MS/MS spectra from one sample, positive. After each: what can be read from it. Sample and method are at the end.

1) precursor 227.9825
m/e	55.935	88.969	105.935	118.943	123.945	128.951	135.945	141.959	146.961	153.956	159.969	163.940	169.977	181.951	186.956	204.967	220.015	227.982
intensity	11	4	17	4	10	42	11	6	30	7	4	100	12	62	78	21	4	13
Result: Likely inorganic or metal-containing ion. Eluted at 424 s.

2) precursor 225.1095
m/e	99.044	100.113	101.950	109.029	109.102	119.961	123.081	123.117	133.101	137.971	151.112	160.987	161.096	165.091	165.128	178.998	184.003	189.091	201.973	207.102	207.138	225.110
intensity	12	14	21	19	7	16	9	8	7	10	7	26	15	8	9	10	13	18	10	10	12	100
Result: The ion is C10H18NaO4+. Another ion of the same compound would help confirm this. Eluted at 413 s.

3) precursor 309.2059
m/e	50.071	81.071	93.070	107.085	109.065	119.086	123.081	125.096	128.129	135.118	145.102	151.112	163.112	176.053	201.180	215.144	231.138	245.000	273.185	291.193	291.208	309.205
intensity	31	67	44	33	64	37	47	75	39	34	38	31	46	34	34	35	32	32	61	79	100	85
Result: The ion is C18H29O4+. Eluted at 361 s.
Chance of each structure: 9-L1-PhytoP (LMFA02030005), CCC1=C(C=CC(O)CCCCCCCC(=O)O)CCC1=O as [M+H]+ 0.08; C=CCC1OC2OC3(C)CCC4C(C)CCC(C1C)C24OO3 as [M+H]+ 0.08; CCC1C(=O)CC(O)C1C=CC(O)CCCCCCCC(=O)O as [M+H-H2O]+ 0.04; none of these 0.80
Peak formulas, by exact mass: m/z 81.071 C6H9+; m/z 93.070 C7H9+; m/z 107.085 C8H11+; m/z 109.065 C7H9O+; m/z 119.086 C9H11+; m/z 123.081 C8H11O+; m/z 125.096 C8H13O+; m/z 135.118 C10H15+; m/z 145.102 C11H13+; m/z 151.112 C10H15O+; m/z 163.112 C11H15O+; m/z 215.144 C15H19O+ loss of C3H10O3; m/z 231.138 C15H19O2+ loss of C3H10O2; m/z 273.185 C18H25O2+ loss of 2 H2O; m/z 309.205 C18H29O4+ precursor

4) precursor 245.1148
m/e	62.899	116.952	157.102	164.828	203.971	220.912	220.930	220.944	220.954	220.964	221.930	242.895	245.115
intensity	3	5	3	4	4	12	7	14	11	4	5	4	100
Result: The ion is C13H18NaO3+. Another ion of the same compound would help confirm this. Eluted at 402 s.

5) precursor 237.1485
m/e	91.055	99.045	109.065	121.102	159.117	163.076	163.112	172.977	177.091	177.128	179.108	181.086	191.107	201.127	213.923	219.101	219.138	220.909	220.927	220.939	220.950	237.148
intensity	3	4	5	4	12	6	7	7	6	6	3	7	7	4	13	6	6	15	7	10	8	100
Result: The ion is C14H21O3+. Eluted at 384 s.
Peak formulas, by exact mass: m/z 91.055 C7H7+; m/z 99.045 C5H7O2+; m/z 109.065 C7H9O+; m/z 121.102 C9H13+; m/z 159.117 C12H15+ loss of C2H6O3; m/z 163.076 C10H11O2+ loss of C4H10O; m/z 163.112 C11H15O+ loss of C3H6O2; m/z 177.091 C11H13O2+ loss of C3H8O; m/z 177.128 C12H17O+ loss of C2H4O2; m/z 179.108 C11H15O2+ loss of C3H6O; m/z 181.086 C10H13O3+ loss of C4H8; m/z 191.107 C12H15O2+ loss of C2H6O; m/z 201.127 C14H17O+ loss of 2 H2O; m/z 219.138 C14H19O2+ loss of H2O; m/z 237.148 C14H21O3+ precursor

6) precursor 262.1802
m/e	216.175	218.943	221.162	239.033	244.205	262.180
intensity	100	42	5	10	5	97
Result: C16H24NO2+; most likely C16H23NO2 as [M+H]+. No structure assigned. Eluted at 430 s.
Peak formulas, by exact mass: m/z 216.175 C15H22N+ loss of CH2O2; m/z 262.180 C16H24NO2+ precursor

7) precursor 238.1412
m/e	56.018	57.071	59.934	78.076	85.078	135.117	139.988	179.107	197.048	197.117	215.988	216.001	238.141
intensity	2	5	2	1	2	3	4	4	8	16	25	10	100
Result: Unknown. Eluted at 368 s.

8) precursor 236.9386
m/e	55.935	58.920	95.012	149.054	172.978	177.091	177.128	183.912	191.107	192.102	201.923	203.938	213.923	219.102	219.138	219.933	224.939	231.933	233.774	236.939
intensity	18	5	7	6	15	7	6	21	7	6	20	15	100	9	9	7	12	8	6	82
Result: Likely inorganic or metal-containing ion. Eluted at 373 s.

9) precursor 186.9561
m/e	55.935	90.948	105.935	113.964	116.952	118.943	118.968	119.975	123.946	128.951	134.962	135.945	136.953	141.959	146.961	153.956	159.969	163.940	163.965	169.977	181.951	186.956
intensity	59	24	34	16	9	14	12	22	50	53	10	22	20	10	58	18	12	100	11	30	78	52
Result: Likely inorganic or metal-containing ion. Eluted at 397 s.

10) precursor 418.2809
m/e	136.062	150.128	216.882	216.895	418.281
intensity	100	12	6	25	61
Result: C22H36N5O3+; most likely C22H35N5O3 as [M+H]+. No structure assigned. Eluted at 442 s.
Peak formulas, by exact mass: m/z 136.062 C5H6N5+; m/z 150.128 C10H16N+; m/z 418.281 C22H36N5O3+ precursor

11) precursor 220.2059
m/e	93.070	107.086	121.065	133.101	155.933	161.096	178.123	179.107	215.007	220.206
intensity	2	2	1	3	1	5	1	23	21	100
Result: Unknown. Eluted at 437 s.

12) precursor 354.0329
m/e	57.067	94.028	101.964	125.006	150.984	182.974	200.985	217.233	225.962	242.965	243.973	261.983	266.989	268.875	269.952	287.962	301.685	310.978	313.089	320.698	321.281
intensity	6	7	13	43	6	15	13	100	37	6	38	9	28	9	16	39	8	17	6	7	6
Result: Likely inorganic or metal-containing ion. Eluted at 380 s.

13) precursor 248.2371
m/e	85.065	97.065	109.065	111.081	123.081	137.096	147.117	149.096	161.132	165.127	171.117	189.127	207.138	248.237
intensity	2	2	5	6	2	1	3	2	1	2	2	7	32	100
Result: Not annotated. Eluted at 430 s.

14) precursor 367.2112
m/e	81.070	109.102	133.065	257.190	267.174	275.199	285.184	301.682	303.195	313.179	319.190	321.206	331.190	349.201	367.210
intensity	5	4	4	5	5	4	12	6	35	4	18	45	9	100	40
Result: C20H31O6+; most likely C20H30O6 as [M+H]+. No structure assigned. Eluted at 395 s.
Peak formulas, by exact mass: m/z 81.070 C6H9+; m/z 109.102 C8H13+; m/z 133.065 C9H9O+; m/z 257.190 C18H25O+; m/z 267.174 C19H23O+; m/z 319.190 C19H27O4+ loss of CH4O2; m/z 321.206 C19H29O4+ loss of CH2O2; m/z 349.201 C20H29O5+ loss of H2O; m/z 367.210 C20H31O6+ precursor

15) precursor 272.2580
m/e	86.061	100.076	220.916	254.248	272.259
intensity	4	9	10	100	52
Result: C16H34NO2+; most likely C16H33NO2 as [M+H]+. No structure assigned. Eluted at 424 s.
Chance of each structure for C16H33NO2 [M+H]+: CCCCCCCCCCCCN1CCOC(O)C1 (in silico) 0.11; none of these 0.89
Peak formulas, by exact mass: m/z 86.061 C4H8NO+; m/z 100.076 C5H10NO+; m/z 254.248 C16H32NO+ loss of H2O; m/z 272.259 C16H34NO2+ precursor

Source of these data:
Source given for the study: Synechococcus and Environmental
Acquired on: Q-Exactive HF
Preparation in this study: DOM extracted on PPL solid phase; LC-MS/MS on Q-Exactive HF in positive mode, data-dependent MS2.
Method: Q-Exactive HF, positive mode, MS2
Data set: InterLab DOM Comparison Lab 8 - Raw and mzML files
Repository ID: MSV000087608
